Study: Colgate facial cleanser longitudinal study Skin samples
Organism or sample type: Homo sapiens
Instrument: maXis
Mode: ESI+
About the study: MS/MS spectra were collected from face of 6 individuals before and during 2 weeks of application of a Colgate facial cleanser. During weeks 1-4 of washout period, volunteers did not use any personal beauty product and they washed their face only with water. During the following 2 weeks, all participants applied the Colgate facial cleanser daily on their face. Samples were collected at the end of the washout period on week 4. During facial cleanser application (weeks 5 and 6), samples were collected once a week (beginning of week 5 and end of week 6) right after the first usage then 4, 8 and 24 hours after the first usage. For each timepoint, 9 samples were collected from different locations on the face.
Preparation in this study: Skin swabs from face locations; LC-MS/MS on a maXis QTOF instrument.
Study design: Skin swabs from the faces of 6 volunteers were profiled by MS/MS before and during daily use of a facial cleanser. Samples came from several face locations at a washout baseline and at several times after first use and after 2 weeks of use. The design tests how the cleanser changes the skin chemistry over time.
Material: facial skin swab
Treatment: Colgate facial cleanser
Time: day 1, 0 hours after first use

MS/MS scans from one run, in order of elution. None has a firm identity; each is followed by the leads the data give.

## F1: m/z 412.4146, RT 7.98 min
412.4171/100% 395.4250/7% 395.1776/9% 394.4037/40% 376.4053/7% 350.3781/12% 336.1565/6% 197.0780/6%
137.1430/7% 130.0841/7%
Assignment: Ion formula probably C26H54NO2+.

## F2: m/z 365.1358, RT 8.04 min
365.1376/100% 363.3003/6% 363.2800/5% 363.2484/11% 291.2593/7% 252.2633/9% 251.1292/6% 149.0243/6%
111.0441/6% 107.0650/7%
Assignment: Ion formula probably C20H22NaO5+. A better scan would help confirm this.

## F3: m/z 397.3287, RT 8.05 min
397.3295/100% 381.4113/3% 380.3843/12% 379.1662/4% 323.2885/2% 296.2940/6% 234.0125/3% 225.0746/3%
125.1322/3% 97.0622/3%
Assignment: Ion formula probably C24H45O4+. A better scan would help confirm this.

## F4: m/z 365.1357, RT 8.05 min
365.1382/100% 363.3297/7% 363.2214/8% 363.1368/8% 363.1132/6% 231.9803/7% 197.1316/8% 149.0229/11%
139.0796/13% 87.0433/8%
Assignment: Ion formula probably C20H22NaO5+. A better scan would help confirm this.

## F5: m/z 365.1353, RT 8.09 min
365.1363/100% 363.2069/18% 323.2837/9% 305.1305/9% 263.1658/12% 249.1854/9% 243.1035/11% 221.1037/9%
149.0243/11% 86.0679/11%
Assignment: Ion formula probably C20H22NaO5+. A better scan would help confirm this.

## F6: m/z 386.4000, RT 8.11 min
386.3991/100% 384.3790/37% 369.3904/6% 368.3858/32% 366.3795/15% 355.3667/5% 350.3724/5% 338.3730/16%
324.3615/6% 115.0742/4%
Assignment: Ion formula probably C24H52NO2+.

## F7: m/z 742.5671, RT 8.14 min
742.5669/56% [C38H80NO12+ precursor] 312.2964/18% 311.2945/100% [C20H39O2+] 177.1122/6% [C8H17O4+] 133.0869/7% [C6H13O3+] 117.0897/3%
Assignment: Tentatively CCCCCCCCCCCCCCCCCC(=O)OCCOCCOCCOCCOCCOCCOCCOCCOCCOCCO or a related isomer (C38H76O12, [M+NH4]+). Likely class: Fatty Acyls. Confidence 0.67.
Ranked candidates for C38H76O12 [M+NH4]+: CCCCCCCCCCCCCCCCCC(=O)OCCOCCOCCOCCOCCOCCOCCOCCOCCOCCO 0.67; other 0.33

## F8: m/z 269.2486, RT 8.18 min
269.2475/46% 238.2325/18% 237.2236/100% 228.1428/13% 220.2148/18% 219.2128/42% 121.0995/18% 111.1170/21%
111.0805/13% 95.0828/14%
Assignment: Ion formula probably C17H33O2+.

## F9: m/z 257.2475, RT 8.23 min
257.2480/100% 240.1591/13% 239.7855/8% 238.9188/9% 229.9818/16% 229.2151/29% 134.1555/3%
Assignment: Tentatively Ethyl myristate, CCCCCCCCCCCCCC(=O)OCC or a related isomer (C16H32O2, [M+H]+).

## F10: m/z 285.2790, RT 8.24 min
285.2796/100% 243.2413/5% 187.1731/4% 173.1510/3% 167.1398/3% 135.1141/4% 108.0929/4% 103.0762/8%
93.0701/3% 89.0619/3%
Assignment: Ion C18H37O2+, likely [M+H]+ of C18H36O2; structure open.

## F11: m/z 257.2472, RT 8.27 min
257.2487/100% [C16H33O2+ precursor] 247.2257/20% 240.2623/5% 230.2221/6% 229.2155/97% [C14H29O2+ loss of C2H4] 151.1450/5% 149.1321/7% 121.1005/7% [C9H13+]
117.0923/6% 103.0767/13%
Assignment: Tentatively Ethyl myristate, CCCCCCCCCCCCCC(=O)OCC or a related isomer (C16H32O2, [M+H]+). Likely class: Fatty Acyls. Confidence 0.68.
Ranked candidates for C16H32O2 [M+H]+: Ethyl myristate, CCCCCCCCCCCCCC(=O)OCC 0.68; other 0.32

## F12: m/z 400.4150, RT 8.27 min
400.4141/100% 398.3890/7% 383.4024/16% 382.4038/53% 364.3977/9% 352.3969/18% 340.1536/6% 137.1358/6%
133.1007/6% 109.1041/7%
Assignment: Ion formula probably C25H54NO2+.

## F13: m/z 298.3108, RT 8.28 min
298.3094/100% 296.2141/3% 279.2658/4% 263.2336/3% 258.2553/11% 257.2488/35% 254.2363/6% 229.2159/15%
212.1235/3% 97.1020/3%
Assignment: Ion formula probably C19H40NO+.

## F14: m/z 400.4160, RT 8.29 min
400.4135/100% [C25H54NO2+ precursor] 398.3807/5% 384.4239/2% 383.4036/8% 382.4039/26% [C25H52NO+ loss of H2O] 364.3928/5% [C25H50N+ loss of 2 H2O] 352.3929/6% [C24H50N+ loss of CH4O2] 296.2938/5%
97.1000/2% [C7H13+] 95.0863/6% [C7H11+]
Assignment: Ion formula probably C25H54NO2+. A better scan would help confirm this. Confidence 0.85.

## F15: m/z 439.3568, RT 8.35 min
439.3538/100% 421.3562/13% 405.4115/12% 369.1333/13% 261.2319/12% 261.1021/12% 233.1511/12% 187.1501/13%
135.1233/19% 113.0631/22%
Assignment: Ion formula probably C30H47O2+. A better scan would help confirm this. Some main peaks are unassigned, so the spectrum may be mixed.

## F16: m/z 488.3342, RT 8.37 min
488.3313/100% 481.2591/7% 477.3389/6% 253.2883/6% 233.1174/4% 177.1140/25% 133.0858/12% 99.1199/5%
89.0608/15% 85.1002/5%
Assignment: Small ions: 89.0608 C4H9O2+, 85.1002 C6H13+. Commonly read as 89.0608 (polyethylene glycol unit), though other structures fit.

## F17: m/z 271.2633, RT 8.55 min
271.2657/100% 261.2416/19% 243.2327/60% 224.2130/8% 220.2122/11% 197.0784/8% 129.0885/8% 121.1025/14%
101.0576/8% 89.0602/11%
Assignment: Mass differences fit C2H4 to 243.2327. Small ions: 89.0602 C4H9O2+. Commonly read as 89.0602 (polyethylene glycol unit), though other structures fit.

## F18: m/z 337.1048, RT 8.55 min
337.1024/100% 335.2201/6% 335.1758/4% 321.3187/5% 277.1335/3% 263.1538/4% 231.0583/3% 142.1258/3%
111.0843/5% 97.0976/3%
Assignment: Ion formula probably C18H18NaO5+. A better scan would help confirm this.

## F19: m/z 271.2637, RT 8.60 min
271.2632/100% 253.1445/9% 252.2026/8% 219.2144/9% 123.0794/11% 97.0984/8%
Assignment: Ion formula probably C17H35O2+. A better scan would help confirm this.

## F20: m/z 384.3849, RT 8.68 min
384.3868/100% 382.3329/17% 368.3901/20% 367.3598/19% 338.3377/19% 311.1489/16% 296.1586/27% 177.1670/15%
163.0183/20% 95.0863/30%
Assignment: Mass differences fit NH3 to 367.3598. Small ions: 95.0863 C7H11+.

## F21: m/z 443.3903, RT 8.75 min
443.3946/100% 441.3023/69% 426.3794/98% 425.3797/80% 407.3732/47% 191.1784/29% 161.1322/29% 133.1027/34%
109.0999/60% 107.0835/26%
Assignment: Mass differences fit H2O to 425.3797. Small ions: 161.1322 C12H17+.

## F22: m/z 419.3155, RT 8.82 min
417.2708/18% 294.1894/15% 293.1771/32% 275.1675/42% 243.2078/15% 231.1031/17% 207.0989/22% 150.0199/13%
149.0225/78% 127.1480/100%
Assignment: Ion formula C26H43O4+; adduct and structure open. A better scan would help confirm this.

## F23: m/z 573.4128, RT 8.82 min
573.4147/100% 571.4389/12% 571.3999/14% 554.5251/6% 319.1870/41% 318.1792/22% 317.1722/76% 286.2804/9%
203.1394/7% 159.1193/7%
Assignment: Ion formula probably C35H57O6+.

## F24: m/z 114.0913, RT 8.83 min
114.0903/100% [C6H12NO+ precursor] 97.0646/21% [C6H9O+ loss of NH3] 95.0583/12%
Assignment: Ion formula probably C6H12NO+. A better scan would help confirm this. Confidence 0.90.

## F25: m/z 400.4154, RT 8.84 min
400.4150/100% [C25H54NO2+ precursor] 398.3974/7% 383.4050/10% 382.4045/50% [C25H52NO+ loss of H2O] 364.3905/3% [C25H50N+ loss of 2 H2O] 352.3999/4% 339.3221/2% 338.3816/2%
283.2550/2% 83.0866/2%
Assignment: Ion formula probably C25H54NO2+. Confidence 0.68.

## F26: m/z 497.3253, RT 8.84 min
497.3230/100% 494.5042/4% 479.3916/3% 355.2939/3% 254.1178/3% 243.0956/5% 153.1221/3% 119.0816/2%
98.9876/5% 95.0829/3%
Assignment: Ion formula probably C31H45O5+. A better scan would help confirm this.

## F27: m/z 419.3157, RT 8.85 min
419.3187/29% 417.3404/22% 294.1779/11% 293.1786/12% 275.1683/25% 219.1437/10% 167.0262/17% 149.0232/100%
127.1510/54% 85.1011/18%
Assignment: Ion formula C26H43O4+; adduct and structure open. A better scan would help confirm this.

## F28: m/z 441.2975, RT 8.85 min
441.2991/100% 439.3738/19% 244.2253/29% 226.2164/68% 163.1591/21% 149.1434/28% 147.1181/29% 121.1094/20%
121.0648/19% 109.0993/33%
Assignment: Ion formula C26H42NaO4+; adduct and structure open. This ion alone may not settle the call.

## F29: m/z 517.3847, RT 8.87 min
517.3863/100% [C30H54NaO5+ precursor] 515.3698/11% 515.3202/6% 273.1911/7% 263.1690/6% 236.1326/7% 235.1291/23% [C12H20NaO3+] 233.1152/73%
141.0913/7% [C8H13O2+] 135.1212/7%
Assignment: Ion C30H54NaO5+, likely [M+Na]+ of C30H54O5; structure open. A better scan would help confirm this. Confidence 0.82.

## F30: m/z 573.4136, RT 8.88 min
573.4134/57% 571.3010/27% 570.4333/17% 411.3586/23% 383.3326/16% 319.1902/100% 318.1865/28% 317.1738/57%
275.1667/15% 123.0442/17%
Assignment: Ion formula probably C35H57O6+.

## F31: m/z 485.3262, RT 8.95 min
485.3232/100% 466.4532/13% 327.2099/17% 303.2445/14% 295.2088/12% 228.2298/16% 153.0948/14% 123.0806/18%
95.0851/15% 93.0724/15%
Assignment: Ion formula probably C30H45O5+. This spectrum alone may not be enough to confirm it.

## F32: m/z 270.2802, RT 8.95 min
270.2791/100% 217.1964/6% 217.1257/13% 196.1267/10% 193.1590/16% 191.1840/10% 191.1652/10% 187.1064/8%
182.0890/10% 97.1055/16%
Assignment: Ion formula probably C17H36NO+. A better scan would help confirm this.

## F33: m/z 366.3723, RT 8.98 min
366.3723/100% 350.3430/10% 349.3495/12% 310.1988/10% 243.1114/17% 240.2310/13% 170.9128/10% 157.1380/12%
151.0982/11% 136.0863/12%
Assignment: Ion formula probably C24H48NO+.

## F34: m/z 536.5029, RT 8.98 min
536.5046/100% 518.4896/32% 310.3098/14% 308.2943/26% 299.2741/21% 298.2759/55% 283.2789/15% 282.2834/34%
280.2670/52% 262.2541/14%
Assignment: Ion formula probably C34H66NO3+.
